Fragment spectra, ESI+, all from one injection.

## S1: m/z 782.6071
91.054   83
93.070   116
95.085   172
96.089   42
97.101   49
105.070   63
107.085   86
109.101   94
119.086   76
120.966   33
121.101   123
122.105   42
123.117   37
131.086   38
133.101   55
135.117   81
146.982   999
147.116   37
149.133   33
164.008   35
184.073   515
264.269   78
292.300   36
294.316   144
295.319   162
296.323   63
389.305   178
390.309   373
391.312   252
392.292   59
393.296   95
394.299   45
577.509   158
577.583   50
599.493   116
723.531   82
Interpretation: Ion formula probably C45H85NO7P+. This scan alone may not settle the call. Retention 60.2 min.
Peaks: 723.531: C42H76O7P+; 599.493: C38H65NO4+•; 392.292: C20H43NO4P+; 389.305: C25H41O3+; 294.316: C20H40N+; 264.269: C18H34N+; 184.073: C5H15NO4P+; 135.117: C10H15+; 133.101: C10H13+; 121.101: C9H13+; 119.086: C9H11+; 109.101: C8H13+; 107.085: C8H11+; 105.070: C8H9+; 97.101: C7H13+; 95.085: C7H11+; 93.070: C7H9+; 91.054: C7H7+

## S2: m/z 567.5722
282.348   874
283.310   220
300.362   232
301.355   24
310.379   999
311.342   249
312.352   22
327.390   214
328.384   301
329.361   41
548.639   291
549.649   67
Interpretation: Ion formula probably C36H73N2O2+. The selected precursor is its M+2 isotope peak. Retention 60.3 min.

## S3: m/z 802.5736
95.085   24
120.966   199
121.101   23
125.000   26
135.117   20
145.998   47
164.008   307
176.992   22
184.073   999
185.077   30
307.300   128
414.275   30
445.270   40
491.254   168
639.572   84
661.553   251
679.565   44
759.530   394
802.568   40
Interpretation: Ion formula probably C45H82NNaO7P+. Retention 60.4 min.
Peaks: 802.568: precursor; 759.530: C43H77NaO7P+; 661.553: C43H74NaO3+; 639.572: C43H75O3+; 491.254: C25H41NaO6P+; 307.300: C21H39O+; 164.008: C2H8NNaO4P+; 145.998: C2H6NNaO3P+

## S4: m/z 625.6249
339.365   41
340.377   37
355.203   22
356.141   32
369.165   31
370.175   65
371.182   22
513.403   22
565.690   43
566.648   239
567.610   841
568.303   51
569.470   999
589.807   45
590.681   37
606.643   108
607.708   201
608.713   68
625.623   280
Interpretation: Likely inorganic or metal-containing ion. This scan alone may not settle the call. Retention 60.4 min.

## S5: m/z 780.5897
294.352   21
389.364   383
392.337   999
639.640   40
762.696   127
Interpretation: Ion formula probably C45H83NO7P+. This scan alone may not settle the call. Retention 60.4 min.

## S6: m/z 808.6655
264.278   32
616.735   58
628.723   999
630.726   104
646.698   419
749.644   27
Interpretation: Ion formula C48H90NO8+; adduct and structure open. This scan alone may not settle the call. Much of the strong signal is not assigned to this ion. Retention 60.5 min.

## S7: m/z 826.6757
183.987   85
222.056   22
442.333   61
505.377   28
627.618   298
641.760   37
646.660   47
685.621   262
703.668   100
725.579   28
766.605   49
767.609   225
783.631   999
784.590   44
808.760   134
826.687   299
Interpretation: A weak lead: HexCer 42:1;O4, C48H93NO10, [M+H-H2O]+. This scan alone may not settle the call. Retention 60.5 min.
Peaks: 783.631: C46H87O9+; 442.333: C28H44NO3+

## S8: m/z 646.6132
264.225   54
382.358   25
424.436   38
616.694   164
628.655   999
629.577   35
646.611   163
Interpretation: Likely inorganic or metal-containing ion. Retention 60.6 min.

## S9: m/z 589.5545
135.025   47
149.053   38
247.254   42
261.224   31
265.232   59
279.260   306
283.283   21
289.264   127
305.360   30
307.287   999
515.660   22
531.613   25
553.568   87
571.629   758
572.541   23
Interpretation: Ion formula C39H73O3+; adduct and structure open. This scan alone may not settle the call. Much of the strong signal is not assigned to this ion. Retention 60.7 min.

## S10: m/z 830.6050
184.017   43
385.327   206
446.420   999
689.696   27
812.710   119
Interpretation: Ion formula C49H85NO7P+; adduct and structure open. This scan alone may not settle the call. Retention 60.7 min.
Peaks: 446.420: C26H56NO4+; 184.017: C7H7NO3P+

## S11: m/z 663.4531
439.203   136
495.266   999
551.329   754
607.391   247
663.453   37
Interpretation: Likely Tris(2,4-di-tert-butylphenyl)phosphate, CC(C)(C)c1ccc(OP(=O)(Oc2ccc(C(C)(C)C)cc2C(C)(C)C)Oc2ccc(C(C)(C)C)cc2C(C)(C)C)c(C(C)(C)C)c1 or a close isomer (C42H63O4P, [M+H]+). Retention 60.8 min.
Structure candidates for C42H63O4P [M+H]+, most likely first: Tris(2,4-di-tert-butylphenyl)phosphate, CC(C)(C)c1ccc(OP(=O)(Oc2ccc(C(C)(C)C)cc2C(C)(C)C)Oc2ccc(C(C)(C)C)cc2C(C)(C)C)c(C(C)(C)C)c1 0.40; tris(3,5-ditert-butylphenyl) phosphate, CC(C)(C)c1cc(OP(=O)(Oc2cc(C(C)(C)C)cc(C(C)(C)C)c2)Oc2cc(C(C)(C)C)cc(C(C)(C)C)c2)cc(C(C)(C)C)c1 0.04; none of these 0.56
Peaks: 663.453: precursor; 607.391: C38H56O4P+; 551.329: C34H48O4P+; 495.266: C30H40O4P+; 439.203: C26H32O4P+

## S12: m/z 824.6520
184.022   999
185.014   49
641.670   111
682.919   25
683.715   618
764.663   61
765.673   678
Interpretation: Ion formula probably C48H91NO7P+. This scan alone may not settle the call. Retention 60.8 min.

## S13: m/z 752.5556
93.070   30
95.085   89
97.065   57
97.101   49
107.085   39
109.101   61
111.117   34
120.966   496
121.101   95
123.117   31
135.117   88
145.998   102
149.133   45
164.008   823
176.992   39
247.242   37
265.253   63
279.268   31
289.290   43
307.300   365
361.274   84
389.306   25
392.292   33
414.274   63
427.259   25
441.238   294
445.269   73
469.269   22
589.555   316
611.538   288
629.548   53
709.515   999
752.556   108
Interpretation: Probably PE O-36:2, C41H80NO7P, as [M+Na]+. This ion alone may not settle the call. Retention 60.9 min.
Peaks: 752.556: precursor; 709.515: C39H75NaO7P+; 629.548: C39H74NaO4+; 611.538: C39H72NaO3+; 445.269: C21H43NaO6P+; 441.238: C21H39NaO6P+; 414.274: C20H42NNaO4P+; 361.274: C23H37O3+; 307.300: C21H39O+; 289.290: C21H37+; 265.253: C18H33O+; 164.008: C2H8NNaO4P+; 149.133: C11H17+; 145.998: C2H6NNaO3P+; 135.117: C10H15+; 121.101: C9H13+; 109.101: C8H13+; 97.101: C7H13+; 97.065: C6H9O+; 95.085: C7H11+

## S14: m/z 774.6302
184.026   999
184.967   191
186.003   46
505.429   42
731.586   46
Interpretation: Ion formula probably C44H87NO7P+. The selected precursor is its M+2 isotope peak. Retention 61.0 min.

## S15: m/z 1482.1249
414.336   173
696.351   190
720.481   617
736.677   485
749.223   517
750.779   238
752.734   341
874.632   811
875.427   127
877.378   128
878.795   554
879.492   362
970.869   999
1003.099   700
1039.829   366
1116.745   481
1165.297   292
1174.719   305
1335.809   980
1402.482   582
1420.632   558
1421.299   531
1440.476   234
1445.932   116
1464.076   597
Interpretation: Ion formula probably C82H160N2NaO14P2+. This ion alone may not settle the call. Retention 61.0 min.

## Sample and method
Source: Homo sapiens
MS platform: LTQ Orbitrap Velos
Treatment: MERS-CoV delta16 mutant infection
Material: Calu-3 2B4 cells
Method: lipidomics, positive mode
Time: 18 hours
Data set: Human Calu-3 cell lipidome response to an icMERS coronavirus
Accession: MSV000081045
